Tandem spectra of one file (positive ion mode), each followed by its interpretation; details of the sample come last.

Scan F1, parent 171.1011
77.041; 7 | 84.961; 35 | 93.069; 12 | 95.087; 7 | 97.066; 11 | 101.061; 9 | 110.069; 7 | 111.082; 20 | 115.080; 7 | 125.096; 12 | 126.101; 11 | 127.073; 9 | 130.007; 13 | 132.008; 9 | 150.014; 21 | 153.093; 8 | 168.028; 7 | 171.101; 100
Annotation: Losses from the precursor: CH2O2 to 125.096. By mass alone: 97.066 C6H9O+, 93.069 C7H9+. Eluted at 0.7 min.

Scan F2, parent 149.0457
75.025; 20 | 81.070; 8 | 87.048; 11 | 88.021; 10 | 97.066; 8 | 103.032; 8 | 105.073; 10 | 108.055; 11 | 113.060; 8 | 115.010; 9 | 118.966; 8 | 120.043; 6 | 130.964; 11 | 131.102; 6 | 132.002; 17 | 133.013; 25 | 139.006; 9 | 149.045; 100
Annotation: Best ion formula, uncertain: C6H13S2+. Eluted at 0.7 min.

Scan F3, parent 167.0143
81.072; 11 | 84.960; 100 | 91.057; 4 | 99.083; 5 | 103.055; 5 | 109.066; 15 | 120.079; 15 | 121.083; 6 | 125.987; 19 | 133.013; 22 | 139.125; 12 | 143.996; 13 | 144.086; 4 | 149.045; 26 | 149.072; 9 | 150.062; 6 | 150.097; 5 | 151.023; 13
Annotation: No confident match or formula. Eluted at 0.9 min.

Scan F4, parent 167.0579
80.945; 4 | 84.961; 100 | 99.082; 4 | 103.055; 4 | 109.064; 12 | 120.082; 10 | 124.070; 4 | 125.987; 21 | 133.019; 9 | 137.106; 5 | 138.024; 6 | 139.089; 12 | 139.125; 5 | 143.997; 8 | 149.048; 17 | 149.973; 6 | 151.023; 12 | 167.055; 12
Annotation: Losses from the precursor: H2O to 149.048. Eluted at 0.9 min.

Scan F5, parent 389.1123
133.013; 7 | 149.045; 15 | 163.958; 7 | 190.998; 23 | 207.033; 36 | 208.035; 8 | 209.020; 17 | 223.064; 100 | 224.072; 17 | 225.044; 83 C13H7NO3+• | 226.042; 16 | 227.030; 10 | 266.998; 9 | 281.055; 11 C13H8F3N2O2+ | 297.080; 12 C17H12FNO3+• | 299.066; 24 C13H10F3N2O3+ loss of C7H6 | 333.152; 8 | 341.035; 9
Annotation: Best ion formula, uncertain: C20H16F3N2O3+. Eluted at 1.0 min.

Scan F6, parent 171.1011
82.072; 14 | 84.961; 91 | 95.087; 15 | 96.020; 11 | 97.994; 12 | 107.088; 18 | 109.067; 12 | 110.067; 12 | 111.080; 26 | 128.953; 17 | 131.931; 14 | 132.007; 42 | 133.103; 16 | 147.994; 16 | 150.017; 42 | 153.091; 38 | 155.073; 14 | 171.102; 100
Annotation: Best ion formula, uncertain: C9H15O3+. This scan alone may not settle the call. Some main peaks are unassigned, so the spectrum may be mixed. Eluted at 1.3 min.

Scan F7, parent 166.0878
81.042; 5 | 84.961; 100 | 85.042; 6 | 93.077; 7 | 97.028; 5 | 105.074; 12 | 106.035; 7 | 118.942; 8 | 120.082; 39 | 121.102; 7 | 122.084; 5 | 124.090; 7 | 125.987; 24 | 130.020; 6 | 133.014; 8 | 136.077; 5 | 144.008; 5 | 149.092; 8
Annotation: Losses from the precursor: CH2O2 to 120.082. Eluted at 1.3 min.

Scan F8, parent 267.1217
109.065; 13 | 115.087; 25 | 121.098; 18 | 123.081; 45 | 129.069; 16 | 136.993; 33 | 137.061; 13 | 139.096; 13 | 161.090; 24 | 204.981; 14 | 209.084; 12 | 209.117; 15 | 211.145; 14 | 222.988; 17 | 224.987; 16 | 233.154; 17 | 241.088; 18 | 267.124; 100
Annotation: By mass alone: 123.081 C8H11O+, 115.087 C5H11N2O+. Eluted at 1.5 min.

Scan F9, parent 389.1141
93.071; 12 C4H10FO+ | 96.078; 9 | 149.046; 36 | 197.061; 11 | 207.030; 39 C11H4F3N+• | 209.012; 16 | 210.011; 13 | 219.094; 10 | 223.013; 9 | 223.066; 100 C14H8FN2+ | 225.044; 73 | 265.026; 10 | 281.051; 12 C16H8FNO3+• | 299.067; 42 C18H10F3O+ loss of C2H6N2O2 | 301.064; 10 | 311.891; 10 | 366.103; 10 | 367.002; 10
Annotation: Best ion formula, uncertain: C20H16F3N2O3+. This scan alone may not settle the call. Eluted at 1.6 min.
Chance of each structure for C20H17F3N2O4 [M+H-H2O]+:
  floctafenine, O=C(OCC(O)CO)c1ccccc1Nc1ccnc2c(C(F)(F)F)cccc12: 0.16
  something else: 0.84

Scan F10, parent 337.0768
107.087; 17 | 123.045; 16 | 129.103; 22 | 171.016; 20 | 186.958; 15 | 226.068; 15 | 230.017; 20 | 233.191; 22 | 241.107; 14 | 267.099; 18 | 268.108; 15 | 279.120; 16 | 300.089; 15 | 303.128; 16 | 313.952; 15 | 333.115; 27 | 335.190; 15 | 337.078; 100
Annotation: By mass alone: 129.103 C6H13N2O+, 123.045 C7H7O2+, 107.087 C8H11+. Eluted at 1.7 min.

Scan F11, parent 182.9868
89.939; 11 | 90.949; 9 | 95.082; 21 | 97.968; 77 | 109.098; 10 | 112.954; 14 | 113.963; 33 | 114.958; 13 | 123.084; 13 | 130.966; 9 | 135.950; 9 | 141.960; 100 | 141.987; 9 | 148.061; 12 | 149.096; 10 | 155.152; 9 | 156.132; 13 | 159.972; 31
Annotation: Likely inorganic or metal-containing ion. This scan alone may not settle the call. Eluted at 1.9 min.

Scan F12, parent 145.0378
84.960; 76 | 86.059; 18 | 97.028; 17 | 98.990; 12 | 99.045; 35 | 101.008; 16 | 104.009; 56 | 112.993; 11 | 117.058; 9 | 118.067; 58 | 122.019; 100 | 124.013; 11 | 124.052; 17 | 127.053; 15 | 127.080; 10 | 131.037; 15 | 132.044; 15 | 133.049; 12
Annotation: By mass alone: 99.045 C5H7O2+. Eluted at 2.4 min.

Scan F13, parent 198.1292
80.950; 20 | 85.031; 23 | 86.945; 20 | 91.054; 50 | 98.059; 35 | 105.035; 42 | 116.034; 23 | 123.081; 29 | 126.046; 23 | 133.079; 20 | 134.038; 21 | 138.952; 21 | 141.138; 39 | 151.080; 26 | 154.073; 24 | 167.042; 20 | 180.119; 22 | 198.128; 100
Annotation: Losses from the precursor: H2O to 180.119. By mass alone: 91.054 C7H7+. Eluted at 2.7 min.

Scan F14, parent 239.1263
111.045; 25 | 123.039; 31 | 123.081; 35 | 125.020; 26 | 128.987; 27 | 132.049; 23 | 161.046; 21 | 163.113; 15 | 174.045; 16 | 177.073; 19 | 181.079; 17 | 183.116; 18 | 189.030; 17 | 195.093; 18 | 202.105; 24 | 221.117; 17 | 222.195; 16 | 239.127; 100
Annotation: Losses from the precursor: H2O to 221.117. By mass alone: 123.081 C8H11O+. Eluted at 2.9 min.

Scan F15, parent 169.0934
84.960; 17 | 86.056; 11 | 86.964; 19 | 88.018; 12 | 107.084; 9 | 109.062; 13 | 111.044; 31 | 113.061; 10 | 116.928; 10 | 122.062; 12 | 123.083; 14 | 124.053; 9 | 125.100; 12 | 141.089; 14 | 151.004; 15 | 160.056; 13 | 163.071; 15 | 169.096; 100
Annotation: Not annotated. Eluted at 3.0 min.

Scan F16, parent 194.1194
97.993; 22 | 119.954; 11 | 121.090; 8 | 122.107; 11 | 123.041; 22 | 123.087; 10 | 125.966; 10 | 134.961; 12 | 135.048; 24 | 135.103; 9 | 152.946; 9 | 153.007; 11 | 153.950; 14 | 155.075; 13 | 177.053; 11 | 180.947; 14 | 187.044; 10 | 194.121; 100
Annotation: Unassigned. Eluted at 3.1 min.

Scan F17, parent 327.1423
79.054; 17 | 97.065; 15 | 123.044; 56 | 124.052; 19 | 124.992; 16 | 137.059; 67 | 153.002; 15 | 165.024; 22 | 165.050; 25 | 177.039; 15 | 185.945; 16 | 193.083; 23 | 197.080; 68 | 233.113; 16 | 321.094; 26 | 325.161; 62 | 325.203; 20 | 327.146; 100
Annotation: By mass alone: 79.054 C6H7+. Eluted at 3.2 min.

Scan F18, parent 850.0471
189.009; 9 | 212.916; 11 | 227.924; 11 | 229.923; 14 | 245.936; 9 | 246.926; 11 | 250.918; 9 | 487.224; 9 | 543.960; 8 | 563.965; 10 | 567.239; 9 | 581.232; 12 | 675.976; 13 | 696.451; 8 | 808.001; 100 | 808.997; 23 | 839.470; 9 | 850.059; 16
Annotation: Losses from the precursor: C3H6 to 808.001. Eluted at 3.6 min.

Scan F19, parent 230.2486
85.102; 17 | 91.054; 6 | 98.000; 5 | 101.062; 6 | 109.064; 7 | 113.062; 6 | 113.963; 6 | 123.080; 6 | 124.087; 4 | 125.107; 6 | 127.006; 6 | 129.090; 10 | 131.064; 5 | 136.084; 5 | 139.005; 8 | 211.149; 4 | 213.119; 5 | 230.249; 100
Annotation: Best ion formula, uncertain: C14H32NO+. Eluted at 3.6 min.

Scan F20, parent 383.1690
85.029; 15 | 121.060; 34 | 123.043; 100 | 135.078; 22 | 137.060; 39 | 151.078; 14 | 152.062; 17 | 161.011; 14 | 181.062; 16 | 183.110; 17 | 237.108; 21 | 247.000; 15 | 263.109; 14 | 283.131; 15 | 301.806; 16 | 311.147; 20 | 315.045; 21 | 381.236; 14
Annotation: By mass alone: 85.029 C4H5O2+. Eluted at 4.1 min.

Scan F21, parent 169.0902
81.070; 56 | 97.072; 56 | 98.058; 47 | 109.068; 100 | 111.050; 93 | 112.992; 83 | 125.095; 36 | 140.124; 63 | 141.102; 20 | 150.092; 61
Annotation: No annotation. Eluted at 4.8 min.

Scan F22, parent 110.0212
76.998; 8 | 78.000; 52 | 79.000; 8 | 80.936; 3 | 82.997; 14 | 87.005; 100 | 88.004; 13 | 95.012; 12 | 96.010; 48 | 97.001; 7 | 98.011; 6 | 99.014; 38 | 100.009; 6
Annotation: Probably not a sample metabolite as such: magnesium adduct ion, MgC2H7O2Na+. Eluted at 5.1 min.

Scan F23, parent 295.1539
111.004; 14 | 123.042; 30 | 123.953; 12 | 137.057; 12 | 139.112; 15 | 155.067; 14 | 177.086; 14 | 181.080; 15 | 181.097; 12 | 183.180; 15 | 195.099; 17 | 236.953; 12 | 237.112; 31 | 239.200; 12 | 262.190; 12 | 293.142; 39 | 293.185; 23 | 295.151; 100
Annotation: By mass alone: 139.112 C9H15O+. Eluted at 5.5 min.

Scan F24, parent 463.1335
149.045; 34 | 167.056; 19 | 190.999; 24 C4H6F3O3S+ | 207.034; 88 | 209.014; 22 | 223.066; 82 C14H8FN2+ | 224.065; 40 | 225.045; 65 | 226.048; 15 | 281.055; 57 | 283.026; 15 | 297.082; 17 | 299.066; 100 | 300.061; 15 | 301.063; 31 | 355.076; 48 C21H14F3S+ | 371.096; 18 C21H16F3NS+• | 461.246; 14
Annotation: Best ion formula, uncertain: C23H22F3N2O3S+. Eluted at 6.3 min.

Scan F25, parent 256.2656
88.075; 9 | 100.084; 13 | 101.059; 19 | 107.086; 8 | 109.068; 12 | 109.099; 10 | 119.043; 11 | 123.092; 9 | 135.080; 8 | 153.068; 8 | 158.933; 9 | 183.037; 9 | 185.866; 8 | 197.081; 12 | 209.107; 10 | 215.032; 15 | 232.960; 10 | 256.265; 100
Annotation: Best ion formula, uncertain: C16H34NO+. This scan alone may not settle the call. Eluted at 6.3 min.

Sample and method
Organism or sample type: Eggerthella lenta
Acquired on: maXis
Preparation in this study: Anaerobic culture 72 h at 37 C in ISP2 with 1% arginine; untargeted LC-MS on a maXis QTOF.
Time: 72 h
Medium: ISP2 with 1% arginine
Method: maXis
Strain: W1BHI6
Setting: anaerobic, 37 C
Data set: UCSF E lenta cultures of 30 isolates
MassIVE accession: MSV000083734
